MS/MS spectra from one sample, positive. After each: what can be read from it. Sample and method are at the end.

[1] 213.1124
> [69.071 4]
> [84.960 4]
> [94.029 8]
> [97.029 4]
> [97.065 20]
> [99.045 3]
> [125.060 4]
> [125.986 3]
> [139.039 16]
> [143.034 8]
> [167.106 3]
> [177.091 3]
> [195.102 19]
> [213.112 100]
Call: Neutral losses: H2O to 195.102, 2 H2O to 177.091, CH2O2 to 167.106. Fragments with one fitting formula: 139.039 C7H7O3+, 125.060 C7H9O2+, 97.065 C6H9O+, 97.029 C5H5O2+. No formula scored well. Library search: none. It comes off at 1219 s.

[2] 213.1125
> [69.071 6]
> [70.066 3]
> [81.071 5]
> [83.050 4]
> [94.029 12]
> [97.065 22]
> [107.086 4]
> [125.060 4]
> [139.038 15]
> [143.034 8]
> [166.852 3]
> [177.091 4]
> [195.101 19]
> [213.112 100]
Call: Neutral losses: H2O to 195.101, 2 H2O to 177.091, C5H8O4 to 81.071. Fragments with one fitting formula: 125.060 C7H9O2+, 107.086 C8H11+, 97.065 C6H9O+, 70.066 C4H8N+. No formula scored well. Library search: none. It comes off at 1216 s.

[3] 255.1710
> [70.066 24] C4H8N+
> [97.065 8] C6H9O+
> [112.112 6] C7H14N+
> [130.123 100] C7H16NO+
> [166.123 22] C10H16NO+
> [192.065 31]
> [194.117 8] C11H16NO2+
> [209.165 7] C12H21N2O+
> [210.076 53]
> [237.160 39] C13H21N2O2+
> [237.181 7]
> [238.071 43]
> [255.171 68] C13H23N2O3+ precursor
Call: Ion C13H23N2O3+, likely [M+H]+ of C13H22N2O3; structure open. Likely class: Carboxylic acids and derivatives. Estimated probability 0.73. It comes off at 1227 s.

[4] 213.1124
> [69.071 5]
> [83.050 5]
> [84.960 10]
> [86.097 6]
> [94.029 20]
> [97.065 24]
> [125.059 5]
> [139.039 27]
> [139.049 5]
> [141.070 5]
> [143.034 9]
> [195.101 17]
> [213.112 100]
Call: Neutral losses: H2O to 195.101. Fragments with one fitting formula: 143.034 C6H7O4+, 139.039 C7H7O3+, 125.059 C7H9O2+, 97.065 C6H9O+. No formula scored well. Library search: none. It comes off at 1207 s.

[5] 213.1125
> [69.071 9] C5H9+
> [91.883 6]
> [94.029 22]
> [97.065 28] C6H9O+
> [139.039 28] C7H7O3+
> [143.033 8]
> [144.892 4]
> [195.101 28] C11H15O3+
> [213.112 100] C11H17O4+ precursor
Call: Best ion formula, uncertain: C11H17O4+. Estimated probability 0.51. It comes off at 1210 s.
Structure candidates for C11H16O4 [M+H]+, most likely first: Germicidin N, CCc1c(O)cc(C(C)C(C)O)oc1=O: 18%; Germicidin O, Cc1c(C(C)C(C)O)oc(=O)c(C)c1O: 5%; none of these: 77%

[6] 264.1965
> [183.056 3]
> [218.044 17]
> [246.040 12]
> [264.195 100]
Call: Best ion formula, uncertain: C16H26NO2+. It comes off at 1209 s.

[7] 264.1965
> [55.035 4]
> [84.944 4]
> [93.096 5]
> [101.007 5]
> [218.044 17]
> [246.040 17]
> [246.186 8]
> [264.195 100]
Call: Best ion formula, uncertain: C16H26NO2+. It comes off at 1208 s.

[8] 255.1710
> [59.047 5]
> [70.066 22] C4H8N+
> [92.913 5]
> [97.065 13] C6H9O+
> [130.123 100] C7H16NO+
> [166.123 16] C10H16NO+
> [188.986 5]
> [192.065 20]
> [195.889 5]
> [209.164 12] C12H21N2O+
> [210.075 37]
> [237.160 29] C13H21N2O2+
> [238.071 38]
> [255.170 79] C13H23N2O3+ precursor
Call: Ion C13H23N2O3+, likely [M+H]+ of C13H22N2O3; structure open. Likely class: Carboxylic acids and derivatives. Estimated probability 0.73. It comes off at 1230 s.

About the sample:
Source: Streptomyces coelicolor
Acquired on: Diones UltiMate 3000
Preparation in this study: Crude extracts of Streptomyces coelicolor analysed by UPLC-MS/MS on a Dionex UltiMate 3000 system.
Project: Streptomyces data August 2019
Repository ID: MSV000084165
